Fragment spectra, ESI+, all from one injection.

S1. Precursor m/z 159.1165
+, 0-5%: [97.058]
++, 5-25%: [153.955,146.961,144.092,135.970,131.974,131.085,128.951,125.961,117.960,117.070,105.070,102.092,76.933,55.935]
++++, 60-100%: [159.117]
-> Best ion formula, uncertain: C12H15+. RT = 5.1 min

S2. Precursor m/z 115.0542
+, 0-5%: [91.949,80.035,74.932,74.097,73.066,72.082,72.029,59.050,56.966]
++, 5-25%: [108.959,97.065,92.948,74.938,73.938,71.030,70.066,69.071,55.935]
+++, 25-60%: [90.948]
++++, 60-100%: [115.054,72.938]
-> Formula: undetermined. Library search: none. RT = 5.1 min

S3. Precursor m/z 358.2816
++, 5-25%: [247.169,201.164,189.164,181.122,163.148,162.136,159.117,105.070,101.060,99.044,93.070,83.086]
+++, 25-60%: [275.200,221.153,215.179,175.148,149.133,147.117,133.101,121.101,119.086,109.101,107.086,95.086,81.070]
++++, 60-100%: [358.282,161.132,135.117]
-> Low-mass fragments fit 163.148 C12H19+, 161.132 C12H17+, 149.133 C11H17+, 147.117 C11H15+, 135.117 C10H15+, 133.101 C10H13+, 121.101 C9H13+, 119.086 C9H11+, 109.101 C8H13+, 107.086 C8H11+, 105.070 C8H9+, 101.060 C5H9O2+, 99.044 C5H7O2+, 95.086 C7H11+, 93.070 C7H9+, 83.086 C6H11+, 81.070 C6H9+. Formula: undetermined. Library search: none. RT = 5.1 min

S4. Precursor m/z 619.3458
+, 0-5%: [619.345 [C33H48N4NaO6+ (precursor)],328.170,203.088,184.073]
++, 5-25%: [327.168,316.170,148.073 [C7H11NNaO+]]
++++, 60-100%: [315.168,202.084 [C10H13NNaO2+]]
-> Likely Stercobilinogen, CCC1C(=O)NC(Cc2[nH]c(Cc3[nH]c(CC4NC(=O)C(C)C4CC)c(C)c3CCC(=O)O)c(CCC(=O)O)c2C)C1C (C33H48N4O6, [M+Na]+). RT = 5.2 min.
Structure candidates for C33H48N4O6 [M+Na]+, most likely first: Stercobilinogen, CCC1C(=O)NC(Cc2[nH]c(Cc3[nH]c(CC4NC(=O)C(C)C4CC)c(C)c3CCC(=O)O)c(CCC(=O)O)c2C)C1C, p=77% | not listed, p=23%

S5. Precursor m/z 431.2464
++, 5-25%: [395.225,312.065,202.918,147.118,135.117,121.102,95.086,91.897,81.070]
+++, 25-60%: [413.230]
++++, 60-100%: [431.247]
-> Low-mass fragments fit 147.118 C11H15+, 135.117 C10H15+, 121.102 C9H13+, 95.086 C7H11+, 81.070 C6H9+. Formula: undetermined. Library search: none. RT = 5.2 min

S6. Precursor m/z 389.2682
++, 5-25%: [247.169 [C16H23O2+],213.163,197.133 [C15H17+],195.137 [C12H19O2+],187.149 [C14H19+],177.127 [C12H17O+],175.112 [C12H15O+],173.132 [C13H17+],159.117 [C12H15+],157.101 [C12H13+],149.132 [C11H17+],147.117 [C11H15+],145.101 [C11H13+],135.117 [C10H15+],133.101 [C10H13+],121.101 [C9H13+],119.086 [C9H11+],107.086 [C8H11+],101.060 [C5H9O2+],97.065 [C6H9O+],95.086 [C7H11+],93.070 [C7H9+],81.071 [C6H9+],69.070 [C5H9+]]
+++, 25-60%: [371.256,335.238 [C24H31O+ (loss of 3 H2O)]]
++++, 60-100%: [389.269 [C24H37O4+ (precursor)],353.248 [C24H33O2+ (loss of 2 H2O)]]
-> The ion is C24H37O4+. Likely class: Steroids and steroid derivatives. RT = 5.2 min.
Structure candidates, most likely first: CC(CCC(=O)O)C1CCC2C3C(=O)C(O)C4CC(O)CCC4(C)C3CCC12C as [M+H-H2O]+, p=30% | 9(11),(5beta)-Cholenic acid-3alpha-ol-12-one, CC(CCC(=O)O)C1CCC2C3CCC4CC(O)CCC4(C)C3=CC(=O)C12C as [M+H]+, p=7% | 3beta-Hydroxy-11-oxo-5beta-chol-8-en-24-oic Acid, CC(CCC(=O)O)C1CCC2C3=C(C(=O)CC21C)C1(C)CCC(O)CC1CC3 as [M+H]+, p=5% | 3,6-Diketocholanic acid, CC(CCC(=O)O)C1CCC2C3CC(=O)C4CC(=O)CCC4(C)C3CCC12C as [M+H]+, p=4% | not listed, p=54%

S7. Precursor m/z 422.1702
+, 0-5%: [410.670,403.299,201.164,187.147,171.116,121.102 [C9H13+],109.102 [C8H13+],107.086 [C8H11+],105.070 [C8H9+],93.071,69.071]
++, 5-25%: [376.164,310.089,264.085,235.086 [C15H11N2O+],161.133 [C12H17+],159.117 [C12H15+],145.101 [C11H13+],133.101 [C10H13+],119.086 [C9H11+],95.086 [C7H11+],81.070 [C6H9+]]
+++, 25-60%: [422.171 [C23H24N3O5+ (precursor)],281.092 [C16H13N2O3+]]
++++, 60-100%: [309.087 [C17H13N2O4+],263.082 [C16H11N2O2+]]
-> C23H24N3O5+; most likely C23H23N3O5 as [M+H]+. No structure assigned. RT = 5.2 min

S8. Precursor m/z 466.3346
+, 0-5%: [340.260,232.924,217.852,175.148 [C13H19+],165.156,161.133 [C12H17+],159.150,135.116 [C10H15+],121.102 [C9H13+],95.086 [C7H11+],87.895]
++, 5-25%: [448.327 [C27H46NO2S+ (loss of H2O)],430.314 [C27H44NOS+ (loss of 2 H2O)],418.331 [C26H44NO3+ (loss of CH4S)],339.269 [C24H35O+],173.133 [C13H17+],126.022 [C2H8NO3S+]]
+++, 25-60%: [92.053 [C3H10NS+]]
++++, 60-100%: [75.027 [C3H7S+]]
-> [M+H]+ of C27H47NO3S; a weak lead is CSCCNC(=O)CCC(C)C1CCC2C3C(O)CC4CC(O)CCC4(C)C3CCC12C or something close to it. Likely class: Steroids and steroid derivatives. RT = 5.2 min.
Structure candidates for C27H47NO3S [M+H]+, most likely first: CSCCNC(=O)CCC(C)C1CCC2C3C(O)CC4CC(O)CCC4(C)C3CCC12C, p=20% | CSCCNC(=O)CCC(C)C1CCC2C3CCC4CC(O)CCC4(C)C3CC(O)C12C, p=8% | CSCCNC(=O)CCC(C)C1CCC2C3CC(O)C4CC(O)CCC4(C)C3CCC12C (in silico), p=5% | not listed, p=67%

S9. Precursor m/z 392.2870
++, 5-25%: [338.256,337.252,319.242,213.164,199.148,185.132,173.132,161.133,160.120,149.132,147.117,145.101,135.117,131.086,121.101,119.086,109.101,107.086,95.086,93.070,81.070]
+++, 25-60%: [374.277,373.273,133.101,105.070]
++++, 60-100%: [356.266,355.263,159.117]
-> C24H39O4+; most likely C24H38O4 as [M+H]+. No structure assigned. Likely class: Steroids and steroid derivatives. The selected precursor is its M+1 isotope peak. RT = 5.2 min

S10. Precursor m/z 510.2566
+, 0-5%: [439.859,414.208,364.286 [C23H37N2Na+•],251.137 [C11H20N2NaO3+],204.909,187.037 [C9H8NaO3+],133.101 [C10H13+],86.097 [C5H12N+]]
++, 5-25%: [367.199 [C20H28N2NaO3+],300.120,254.115,138.053 [C5H9NNaO2+],121.065 [C8H9O+],70.066 [C4H8N+]]
+++, 25-60%: [413.204 [C21H30N2NaO5+ (loss of C5H7NO)]]
++++, 60-100%: [510.257 [C26H37N3NaO6+ (precursor)]]
-> C26H37N3NaO6+; most likely C26H37N3O6 as [M+Na]+. No structure assigned. RT = 5.2 min

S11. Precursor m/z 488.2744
+, 0-5%: [148.061,123.118,107.086,86.040,69.071,67.056]
++, 5-25%: [447.240,70.066 [C4H8N+]]
++++, 60-100%: [116.071 [C5H10NO2+],86.097 [C5H12N+]]
-> C26H38N3O6+; most likely C26H37N3O6 as [M+H]+. No structure assigned. Likely class: Carboxylic acids and derivatives. RT = 5.3 min.
Structure candidates for C26H37N3O6 [M+H]+, most likely first: CCC(C)C(NC(=O)C(=O)Cc1ccccc1)C(=O)NC(C(=O)N1CCCC1C(=O)O)C(C)CC (in silico), p=9% | CCC(C)C(NC(=O)C(CC(C)C)NC(=O)C(=O)Cc1ccccc1)C(=O)N1CCCC1C(=O)O (in silico), p=3% | not listed, p=88%

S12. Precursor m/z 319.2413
+, 0-5%: [235.147,197.132 [C15H17+],195.117 [C15H15+],151.076,148.141,115.099]
++, 5-25%: [291.209,277.195 [C21H25+ (loss of C3H6)],263.180 [C20H23+ (loss of C4H8)],249.163 [C19H21+ (loss of C5H10)],237.164 [C18H21+ (loss of C6H10)],223.147,211.149 [C16H19+],209.132 [C16H17+],185.132,173.132 [C13H17+],169.101 [C13H13+],159.117 [C12H15+],157.101 [C12H13+],145.102 [C11H13+],131.085 [C10H11+],123.117 [C9H15+],121.102 [C9H13+],109.101 [C8H13+],107.086 [C8H11+],105.071 [C8H9+],95.086 [C7H11+]]
++++, 60-100%: [319.242 [C24H31+ (precursor)]]
-> Best ion formula, uncertain: C24H31+. RT = 5.3 min

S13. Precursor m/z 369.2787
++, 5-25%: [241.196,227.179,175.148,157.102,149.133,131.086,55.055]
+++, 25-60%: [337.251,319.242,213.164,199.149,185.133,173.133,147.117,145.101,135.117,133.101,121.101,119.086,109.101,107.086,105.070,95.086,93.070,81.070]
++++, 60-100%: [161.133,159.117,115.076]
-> Formula candidates: C25H37O2+ 0.89. If C25H37O2+: main product ions: 319.242 C24H31+, 241.196 C18H25+, 227.179 C17H23+, 213.164 C16H21+, 199.149 C15H19+, 185.133 C14H17+, 175.148 C13H19+, 173.133 C13H17+, 161.133 C12H17+, 159.117 C12H15+, 157.102 C12H13+, 149.133 C11H17+, 147.117 C11H15+, 145.101 C11H13+, 135.117 C10H15+, 133.101 C10H13+, 131.086 C10H11+, 121.101 C9H13+, 119.086 C9H11+, 115.076 C6H11O2+, 109.101 C8H13+, 107.086 C8H11+, 105.070 C8H9+, 95.086 C7H11+, 93.070 C7H9+, 81.070 C6H9+, 55.055 C4H7+. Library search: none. RT = 5.3 min

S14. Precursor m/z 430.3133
+, 0-5%: [149.133 [C11H17+],145.101 [C11H13+],135.117 [C10H15+],119.086 [C9H11+],105.070 [C8H9+]]
++, 5-25%: [382.310 [C26H40NO+ (loss of CH4S)],339.269 [C24H35O+ (loss of C3H9NS)],321.256,241.196 [C18H25+],215.179 [C16H23+],202.168,201.163,185.133 [C14H17+],175.148 [C13H19+],174.094 [C8H16NOS+],161.132 [C12H17+],159.116 [C12H15+],147.117 [C11H15+],133.101 [C10H13+],121.101 [C9H13+],109.102 [C8H13+],107.086 [C8H11+],95.086 [C7H11+],93.070 [C7H9+],81.070 [C6H9+]]
+++, 25-60%: [430.314 [C27H44NOS+ (precursor)],92.053 [C3H10NS+]]
++++, 60-100%: [75.027 [C3H7S+]]
-> C27H44NOS+; most likely C27H47NO3S as [M+H-2H2O]+. No structure assigned. RT = 5.3 min.
Structure candidates for C27H47NO3S [M+H-2H2O]+, most likely first: CSCCNC(=O)CCC(C)C1CCC2C3C(O)CC4CC(O)CCC4(C)C3CCC12C, p=24% | CSCCNC(=O)CCC(C)C1CCC2C3CC(O)C4CC(O)CCC4(C)C3CCC12C (in silico), p=11% | CSCCNC(=O)CCC(C)C1CCC2C3CCC4CC(O)CCC4(C)C3CC(O)C12C, p=4% | not listed, p=61%

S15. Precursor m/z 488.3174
++, 5-25%: [470.361,447.243,343.330,339.268,175.148 [C13H19+],81.071 [C6H9+],50.925]
+++, 25-60%: [132.102 [C6H14NO2+],86.097 [C5H12N+]]
++++, 60-100%: [488.316 [C27H47NNaO3S+ (precursor)]]
-> C27H47NNaO3S+; most likely C27H47NO3S as [M+Na]+. No structure assigned. Likely class: Steroids and steroid derivatives. Another ion of the same compound would help confirm this. RT = 5.3 min

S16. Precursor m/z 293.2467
++, 5-25%: [261.221 [C18H29O+ (loss of CH4O)],243.210,229.076,187.149,179.144,177.999,173.132,168.102,161.133 [C12H17+],149.133 [C11H17+],145.102 [C11H13+],137.133 [C10H17+],131.086 [C10H11+],121.101 [C9H13+],107.086 [C8H11+],97.102 [C7H13+],93.070 [C7H9+],83.086 [C6H11+],79.055 [C6H7+],69.071 [C5H9+],55.055 [C4H7+]]
+++, 25-60%: [293.247 [C19H33O2+ (precursor)],151.112 [C10H15O+],123.117 [C9H15+],109.102 [C8H13+]]
++++, 60-100%: [95.086 [C7H11+],81.070 [C6H9+],67.055 [C5H7+]]
-> Likely the lipid FA 18:3 methyl ester (C19H32O2, [M+H]+). RT = 5.3 min

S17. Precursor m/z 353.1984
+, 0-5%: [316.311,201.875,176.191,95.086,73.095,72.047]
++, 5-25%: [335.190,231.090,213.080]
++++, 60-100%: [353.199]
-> Likely metal adduct ion. RT = 5.3 min

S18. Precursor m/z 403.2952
++, 5-25%: [361.284 [C22H37N2O2+ (loss of C2H2O)],344.258 [C22H34NO2+ (loss of C2H5NO)],273.185 [C18H25O2+],255.174 [C18H23O+],253.154,245.190 [C17H25O+],227.179 [C17H23+],175.112 [C12H15O+],171.117 [C13H15+],163.075 [C10H11O2+],161.096 [C11H13O+],157.101 [C12H13+],147.117 [C11H15+],147.080 [C10H11O+],129.070 [C10H9+],123.117 [C9H15+],109.101 [C8H13+],95.086 [C7H11+],91.055 [C7H7+],72.081 [C4H10N+],70.066 [C4H8N+],69.071 [C5H9+],67.055 [C5H7+]]
+++, 25-60%: [175.075 [C11H11O2+],131.118 [C6H15N2O+],114.092 [C6H12NO+],81.070 [C6H9+]]
++++, 60-100%: [403.295 [C24H39N2O3+ (precursor)]]
-> Best ion formula, uncertain: C24H39N2O3+. RT = 5.4 min

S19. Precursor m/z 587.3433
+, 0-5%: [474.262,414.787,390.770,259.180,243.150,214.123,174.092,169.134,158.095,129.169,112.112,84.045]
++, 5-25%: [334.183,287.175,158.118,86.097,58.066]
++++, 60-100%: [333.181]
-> Low-mass fragments fit 158.118 C8H16NO2+, 86.097 C5H12N+. Formula candidates: C31H47N4O7+ 0.10. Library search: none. RT = 5.4 min

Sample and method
Source: Rattus norvegicus
Acquired on: Q Exactive
Time: time point 1
Latitude and longitude as deposited: 42.06 N, 87.67 W
Material: feces
Strain: Sprague Dawley
Extract: methanol-water methanol-water (1:1)
Method: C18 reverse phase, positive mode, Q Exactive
Treatment: control diet
Title: ONR Primary - Stool and Plasma
MassIVE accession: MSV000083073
